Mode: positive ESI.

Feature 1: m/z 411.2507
20-100%: 411.2510 [precursor] | 0-20%: 95.0856 [C7H11+], 81.0701 [C6H9+], 113.0001, 109.1016 [C8H13+], 121.1015 [C9H13+], 93.0700 [C7H9+], 107.0857 [C8H11+], 67.0547 [C5H7+], 119.0860 [C9H11+], 147.1173 [C11H15+], 395.2952, 69.0702 [C5H9+], 159.1170 [C12H15+], 97.1013 [C7H13+], 169.0263 [C9H6NaO2+], 105.0700 [C8H9+], 85.0285 [C4H5O2+]
ID: Tentative composition C24H36NaO4+. A better scan would help confirm this. It comes off at 288 s.

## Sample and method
Organism: Mus musculus
Instrument: Q-Exactive
Run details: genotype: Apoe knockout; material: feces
Study: ApoEKO IHC mousegut
